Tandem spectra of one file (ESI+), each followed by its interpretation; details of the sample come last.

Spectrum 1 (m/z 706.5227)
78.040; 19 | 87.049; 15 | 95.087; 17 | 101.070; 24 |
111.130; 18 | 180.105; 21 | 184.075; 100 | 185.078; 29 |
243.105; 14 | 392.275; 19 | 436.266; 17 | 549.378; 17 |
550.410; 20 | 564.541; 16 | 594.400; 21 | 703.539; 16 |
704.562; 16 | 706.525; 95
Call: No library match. No confident formula. Fragments with one fitting formula: 101.070 C4H9N2O+, 95.087 C7H11+. It comes off at 690 s.

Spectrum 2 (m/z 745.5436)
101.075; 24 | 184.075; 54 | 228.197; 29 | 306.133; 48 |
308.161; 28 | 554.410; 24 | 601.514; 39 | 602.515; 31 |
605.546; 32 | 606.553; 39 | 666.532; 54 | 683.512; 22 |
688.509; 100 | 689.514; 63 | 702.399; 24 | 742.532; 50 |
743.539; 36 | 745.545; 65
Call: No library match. No confident formula. It comes off at 691 s.

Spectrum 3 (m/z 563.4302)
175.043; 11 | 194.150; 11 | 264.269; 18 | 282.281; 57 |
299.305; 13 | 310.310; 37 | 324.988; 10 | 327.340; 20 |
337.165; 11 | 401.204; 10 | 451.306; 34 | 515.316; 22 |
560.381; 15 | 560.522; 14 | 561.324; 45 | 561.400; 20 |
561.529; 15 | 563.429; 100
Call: Tentative composition C29H59N2O8+. A better scan would help confirm this. It comes off at 684 s.

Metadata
Study organism: Homo sapiens
MS platform: maXis
Preparation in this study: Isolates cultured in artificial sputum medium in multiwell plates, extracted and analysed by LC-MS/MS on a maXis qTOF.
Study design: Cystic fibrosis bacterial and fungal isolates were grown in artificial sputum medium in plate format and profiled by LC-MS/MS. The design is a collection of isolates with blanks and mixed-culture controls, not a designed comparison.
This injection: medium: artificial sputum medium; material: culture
Project: CF Strains ASM Media
